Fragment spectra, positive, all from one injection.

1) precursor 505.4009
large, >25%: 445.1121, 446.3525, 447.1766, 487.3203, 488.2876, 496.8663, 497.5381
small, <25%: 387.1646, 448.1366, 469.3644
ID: Tentative composition C30H53N2O4+. This scan alone may not settle the call. Some main peaks are unassigned, so the spectrum may be mixed. RT = 28.6 min

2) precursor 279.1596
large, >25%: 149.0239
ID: C16H23O4+; most likely C16H22O4 as [M+H]+. No structure assigned. Class: Benzene and substituted derivatives. RT = 28.4 min.
Peak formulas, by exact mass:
149.0239 = C8H5O3+ (C8H18O lost)
Candidates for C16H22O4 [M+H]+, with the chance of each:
0.30 Dibutyl phthalate, CCCCOC(=O)c1ccccc1C(=O)OCCCC
0.07 Diisobutyl phthalate, CC(C)COC(=O)c1ccccc1C(=O)OCC(C)C
0.06 Octyl hydrogen phthalate, CCCCCCCCOC(=O)c1ccccc1C(=O)O
0.57 something else

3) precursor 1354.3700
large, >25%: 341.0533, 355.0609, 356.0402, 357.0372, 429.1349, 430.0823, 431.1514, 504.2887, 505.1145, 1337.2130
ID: Likely siloxane background ion. This scan alone may not settle the call. RT = 26.4 min

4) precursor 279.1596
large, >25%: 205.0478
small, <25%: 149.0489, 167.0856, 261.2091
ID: The ion is C16H23O4+. This scan alone may not settle the call. Some main peaks are unassigned, so the spectrum may be mixed. RT = 28.8 min

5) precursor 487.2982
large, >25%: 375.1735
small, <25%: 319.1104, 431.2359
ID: [M+H]+ of C29H43O4P; best candidate, uncertain: CC(C)(C)c1cc2c(c(C(C)(C)C)c1)OP(=O)(O)Oc1c(cc(C(C)(C)C)cc1C(C)(C)C)C2. Class: Organic phosphoric acids and derivatives. RT = 27.1 min.
Peak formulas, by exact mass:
319.1104 = C17H20O4P+ (C12H24 lost)
375.1735 = C21H28O4P+ (C8H16 lost)
431.2359 = C25H36O4P+ (C4H8 lost)
Candidates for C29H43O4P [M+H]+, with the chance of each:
0.54 CC(C)(C)c1cc2c(c(C(C)(C)C)c1)OP(=O)(O)Oc1c(cc(C(C)(C)C)cc1C(C)(C)C)C2
0.04 CC(C)(C)c1ccc2c(C(C)(C)C)c1Cc1c(C(C)(C)C)ccc(c1C(C)(C)C)OP(=O)(O)O2
0.04 COP1(=O)Oc2c(cc(C(C)(C)C)cc2C(C)(C)C)-c2cc(C(C)(C)C)cc(C(C)(C)C)c2O1
0.04 CC(C)(C)c1cc2c(c(C(C)(C)C)c1)Cc1c(cc(C(C)(C)C)cc1C(C)(C)C)OP(=O)(O)O2
0.34 something else

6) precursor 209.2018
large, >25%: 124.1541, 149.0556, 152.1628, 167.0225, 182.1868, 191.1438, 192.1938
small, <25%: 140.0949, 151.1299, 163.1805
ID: The ion is C13H25N2+. This scan alone may not settle the call. RT = 27.8 min

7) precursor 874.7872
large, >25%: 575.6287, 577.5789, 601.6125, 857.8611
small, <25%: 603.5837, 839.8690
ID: Tentative composition C55H104NO6+. This scan alone may not settle the call. RT = 27.6 min

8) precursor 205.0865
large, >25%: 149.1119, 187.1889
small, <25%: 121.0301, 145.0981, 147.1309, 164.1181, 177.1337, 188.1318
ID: Tentative composition C12H13O3+. This scan alone may not settle the call. Some main peaks are unassigned, so the spectrum may be mixed. RT = 28.6 min

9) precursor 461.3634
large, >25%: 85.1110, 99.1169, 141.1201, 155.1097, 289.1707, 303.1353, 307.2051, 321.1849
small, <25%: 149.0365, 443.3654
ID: Tentative composition C29H49O4+. This scan alone may not settle the call. Some main peaks are unassigned, so the spectrum may be mixed. RT = 26.8 min

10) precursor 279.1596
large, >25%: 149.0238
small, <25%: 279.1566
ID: C16H23O4+; most likely C16H22O4 as [M+H]+. No structure assigned. Class: Benzene and substituted derivatives. RT = 26.1 min.
Peak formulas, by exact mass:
149.0238 = C8H5O3+ (C8H18O lost)
Candidates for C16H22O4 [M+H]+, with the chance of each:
0.30 Diisobutyl phthalate, CC(C)COC(=O)c1ccccc1C(=O)OCC(C)C
0.07 Dibutyl phthalate, CCCCOC(=O)c1ccccc1C(=O)OCCCC
0.05 Octyl hydrogen phthalate, CCCCCCCCOC(=O)c1ccccc1C(=O)O
0.58 something else

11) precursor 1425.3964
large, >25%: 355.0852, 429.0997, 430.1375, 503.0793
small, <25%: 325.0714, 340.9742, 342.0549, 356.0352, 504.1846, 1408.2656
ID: Likely siloxane background ion. This scan alone may not settle the call. RT = 26.6 min

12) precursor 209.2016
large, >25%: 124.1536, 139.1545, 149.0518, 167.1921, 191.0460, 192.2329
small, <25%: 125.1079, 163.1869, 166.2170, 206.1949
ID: The ion is C13H25N2+. This scan alone may not settle the call. RT = 26.1 min

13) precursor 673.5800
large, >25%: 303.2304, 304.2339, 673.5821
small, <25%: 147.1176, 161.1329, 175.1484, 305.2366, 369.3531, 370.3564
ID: By mass alone: 161.1329 C12H17+, 147.1176 C11H15+. Formula: undetermined. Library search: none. RT = 28.4 min

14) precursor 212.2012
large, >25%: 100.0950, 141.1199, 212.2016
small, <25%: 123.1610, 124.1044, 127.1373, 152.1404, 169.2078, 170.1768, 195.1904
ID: Tentative composition C13H26NO+. This scan alone may not settle the call. RT = 28.4 min

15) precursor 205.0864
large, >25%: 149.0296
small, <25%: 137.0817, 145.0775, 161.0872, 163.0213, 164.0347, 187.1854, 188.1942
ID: Tentative composition C12H13O3+. This scan alone may not settle the call. Some main peaks are unassigned, so the spectrum may be mixed. RT = 26.5 min

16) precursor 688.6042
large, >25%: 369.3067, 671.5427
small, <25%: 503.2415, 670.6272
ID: Tentative composition C47H78NO2+. This scan alone may not settle the call. RT = 27.5 min

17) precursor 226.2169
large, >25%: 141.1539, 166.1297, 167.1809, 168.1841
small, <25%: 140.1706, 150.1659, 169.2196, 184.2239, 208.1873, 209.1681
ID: Tentative composition C14H28NO+. This scan alone may not settle the call. RT = 28.0 min

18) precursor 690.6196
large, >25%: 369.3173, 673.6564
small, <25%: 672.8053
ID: A weak lead: CE 20:4, C47H76O2, [M+NH4]+. This scan alone may not settle the call. RT = 27.9 min.
Peak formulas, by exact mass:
369.3173 = C26H41O+

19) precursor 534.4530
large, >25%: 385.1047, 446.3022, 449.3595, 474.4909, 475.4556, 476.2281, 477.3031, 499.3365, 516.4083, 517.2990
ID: Tentative composition C33H60NO4+. This scan alone may not settle the call. RT = 28.9 min

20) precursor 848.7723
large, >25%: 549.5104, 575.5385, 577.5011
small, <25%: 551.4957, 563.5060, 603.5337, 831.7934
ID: Tentative composition C53H102NO6+. This scan alone may not settle the call. RT = 27.5 min

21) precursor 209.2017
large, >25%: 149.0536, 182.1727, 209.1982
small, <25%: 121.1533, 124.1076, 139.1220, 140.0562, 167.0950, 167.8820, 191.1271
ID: The ion is C13H25N2+. This scan alone may not settle the call. RT = 27.3 min

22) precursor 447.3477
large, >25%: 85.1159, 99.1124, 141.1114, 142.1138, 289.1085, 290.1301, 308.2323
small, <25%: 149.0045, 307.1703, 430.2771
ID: Tentative composition C28H47O4+. This scan alone may not settle the call. Some main peaks are unassigned, so the spectrum may be mixed. RT = 28.4 min

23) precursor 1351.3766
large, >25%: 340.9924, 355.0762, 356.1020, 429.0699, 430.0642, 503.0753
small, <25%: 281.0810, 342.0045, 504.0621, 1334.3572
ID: Likely siloxane background ion. This scan alone may not settle the call. RT = 26.3 min

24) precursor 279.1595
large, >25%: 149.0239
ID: C16H23O4+; most likely C16H22O4 as [M+H]+. No structure assigned. Class: Benzene and substituted derivatives. RT = 26.7 min.
Peak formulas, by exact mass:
149.0239 = C8H5O3+ (C8H18O lost)
Candidates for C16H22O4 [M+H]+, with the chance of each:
0.30 Dibutyl phthalate, CCCCOC(=O)c1ccccc1C(=O)OCCCC
0.07 Diisobutyl phthalate, CC(C)COC(=O)c1ccccc1C(=O)OCC(C)C
0.07 Octyl hydrogen phthalate, CCCCCCCCOC(=O)c1ccccc1C(=O)O
0.56 something else

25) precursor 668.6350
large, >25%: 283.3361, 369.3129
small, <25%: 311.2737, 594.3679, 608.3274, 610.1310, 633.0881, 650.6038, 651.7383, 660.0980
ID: The ion is C45H82NO2+. This scan alone may not settle the call. RT = 29.0 min

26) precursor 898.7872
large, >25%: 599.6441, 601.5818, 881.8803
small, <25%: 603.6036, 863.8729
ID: Tentative composition C57H104NO6+. This scan alone may not settle the call. Some main peaks are unassigned, so the spectrum may be mixed. RT = 27.2 min

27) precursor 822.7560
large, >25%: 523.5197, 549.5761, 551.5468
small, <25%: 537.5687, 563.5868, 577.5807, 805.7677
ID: Tentative composition C51H100NO6+. This scan alone may not settle the call. RT = 27.6 min

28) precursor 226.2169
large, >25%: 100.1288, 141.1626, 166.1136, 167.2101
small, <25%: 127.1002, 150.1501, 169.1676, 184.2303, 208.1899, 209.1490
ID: Tentative composition C14H28NO+. This scan alone may not settle the call. RT = 26.9 min

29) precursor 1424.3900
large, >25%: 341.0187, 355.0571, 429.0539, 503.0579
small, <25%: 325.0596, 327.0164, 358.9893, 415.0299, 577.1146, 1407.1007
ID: Likely siloxane background ion. This scan alone may not settle the call. RT = 26.6 min

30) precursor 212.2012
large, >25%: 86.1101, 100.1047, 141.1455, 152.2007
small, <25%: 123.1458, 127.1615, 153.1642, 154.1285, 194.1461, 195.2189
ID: Tentative composition C13H26NO+. RT = 27.0 min

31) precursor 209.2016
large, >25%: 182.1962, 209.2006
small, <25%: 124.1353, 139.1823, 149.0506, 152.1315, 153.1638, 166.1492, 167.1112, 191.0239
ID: The ion is C13H25N2+. This scan alone may not settle the call. RT = 26.6 min

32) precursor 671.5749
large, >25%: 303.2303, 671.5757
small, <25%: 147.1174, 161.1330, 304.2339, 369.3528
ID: A weak lead: CE 18:2, C45H76O2, [M+Na]+. RT = 28.3 min.
Peak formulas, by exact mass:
147.1174 = C11H15+
161.1330 = C12H17+
303.2303 = C18H32NaO2+
369.3528 = C27H45+
671.5757 = C45H76NaO2+ precursor

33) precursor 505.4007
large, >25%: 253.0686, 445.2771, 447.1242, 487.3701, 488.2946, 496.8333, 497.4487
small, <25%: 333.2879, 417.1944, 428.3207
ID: Tentative composition C30H53N2O4+. This scan alone may not settle the call. RT = 27.0 min

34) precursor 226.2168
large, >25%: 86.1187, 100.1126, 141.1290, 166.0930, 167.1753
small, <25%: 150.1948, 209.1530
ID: Tentative composition C14H28NO+. This scan alone may not settle the call. RT = 28.3 min

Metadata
Sample origin: Homo sapiens
MS platform: LTQ Velos ETD
Clinical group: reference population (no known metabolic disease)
Method: lipidomics LC-MS/MS positive mode
Material: cerebrospinal fluid
Title: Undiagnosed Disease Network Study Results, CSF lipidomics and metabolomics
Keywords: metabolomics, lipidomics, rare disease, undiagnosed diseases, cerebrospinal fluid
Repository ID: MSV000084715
